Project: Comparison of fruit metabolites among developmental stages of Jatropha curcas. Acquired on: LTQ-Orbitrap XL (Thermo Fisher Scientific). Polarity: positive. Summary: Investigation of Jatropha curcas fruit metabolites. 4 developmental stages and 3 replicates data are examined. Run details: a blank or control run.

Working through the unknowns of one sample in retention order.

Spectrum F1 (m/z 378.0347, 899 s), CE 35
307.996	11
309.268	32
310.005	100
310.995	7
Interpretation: Likely inorganic or metal-containing ion. A better scan would help confirm this.

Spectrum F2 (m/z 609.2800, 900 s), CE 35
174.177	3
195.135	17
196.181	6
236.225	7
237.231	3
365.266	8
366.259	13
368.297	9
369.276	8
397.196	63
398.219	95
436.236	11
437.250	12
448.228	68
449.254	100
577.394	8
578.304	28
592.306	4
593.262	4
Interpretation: Tentatively Reserpine, COC(=O)C1C2CC3c4[nH]c5cc(OC)ccc5c4CCN3CC2CC(OC(=O)c2cc(OC)c(OC)c(OC)c2)C1OC (C33H40N2O9, [M+H]+). A better scan would help confirm this.
Chance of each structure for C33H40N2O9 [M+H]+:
  0.58 Reserpine, COC(=O)C1C2CC3c4[nH]c5cc(OC)ccc5c4CCN3CC2CC(OC(=O)c2cc(OC)c(OC)c(OC)c2)C1OC
  0.06 Methoserpidine, COC(=O)C1C2CC3c4[nH]c5ccc(OC)cc5c4CCN3CC2CC(OC(=O)c2cc(OC)c(OC)c(OC)c2)C1OC
  0.36 something else
Peak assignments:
  195.135 = C7H19N2O4+
  398.219 = C20H32NO7+
  448.228 = C31H30NO2+
  449.254 = C25H37O7+

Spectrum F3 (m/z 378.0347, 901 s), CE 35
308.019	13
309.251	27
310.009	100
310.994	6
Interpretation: Likely inorganic or metal-containing ion. A better scan would help confirm this.

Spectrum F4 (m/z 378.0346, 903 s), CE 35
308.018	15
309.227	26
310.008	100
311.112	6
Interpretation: Likely inorganic or metal-containing ion. A better scan would help confirm this.

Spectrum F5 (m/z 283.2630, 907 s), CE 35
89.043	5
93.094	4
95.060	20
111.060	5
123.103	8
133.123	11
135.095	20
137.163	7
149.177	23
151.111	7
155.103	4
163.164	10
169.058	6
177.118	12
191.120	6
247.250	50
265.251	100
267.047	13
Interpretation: Best ion formula, uncertain: C18H35O2+. This spectrum alone may not be enough to confirm it. Much of the strong signal is not assigned to this ion.

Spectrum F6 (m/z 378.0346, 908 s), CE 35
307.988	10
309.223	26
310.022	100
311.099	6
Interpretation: Likely inorganic or metal-containing ion. A better scan would help confirm this.

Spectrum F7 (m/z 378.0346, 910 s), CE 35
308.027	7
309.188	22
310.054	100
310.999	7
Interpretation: Likely inorganic or metal-containing ion. A better scan would help confirm this.

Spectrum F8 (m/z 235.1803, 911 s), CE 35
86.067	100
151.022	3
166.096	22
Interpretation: Best ion formula, uncertain: C14H23N2O+. Much of the strong signal is not assigned to this ion.

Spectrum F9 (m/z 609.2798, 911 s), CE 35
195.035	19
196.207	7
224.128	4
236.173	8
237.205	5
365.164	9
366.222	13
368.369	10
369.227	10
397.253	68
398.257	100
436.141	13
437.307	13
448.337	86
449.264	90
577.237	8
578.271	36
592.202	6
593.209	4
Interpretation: Best ion formula, uncertain: C33H41N2O9+. A better scan would help confirm this.

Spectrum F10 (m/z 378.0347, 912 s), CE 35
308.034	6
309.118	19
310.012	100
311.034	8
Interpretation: Likely inorganic or metal-containing ion. A better scan would help confirm this.

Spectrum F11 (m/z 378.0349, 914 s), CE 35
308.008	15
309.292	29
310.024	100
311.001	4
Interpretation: Likely inorganic or metal-containing ion. A better scan would help confirm this.

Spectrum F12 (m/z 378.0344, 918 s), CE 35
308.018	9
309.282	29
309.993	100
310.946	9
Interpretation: Likely inorganic or metal-containing ion. A better scan would help confirm this.

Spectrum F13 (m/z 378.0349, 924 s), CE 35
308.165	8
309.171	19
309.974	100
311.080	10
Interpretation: Likely inorganic or metal-containing ion. A better scan would help confirm this.

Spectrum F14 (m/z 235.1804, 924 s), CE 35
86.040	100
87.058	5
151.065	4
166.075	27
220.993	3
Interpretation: Best ion formula, uncertain: C14H23N2O+. Much of the strong signal is not assigned to this ion.

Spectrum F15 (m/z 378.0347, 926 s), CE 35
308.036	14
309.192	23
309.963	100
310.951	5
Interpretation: Likely inorganic or metal-containing ion. A better scan would help confirm this.
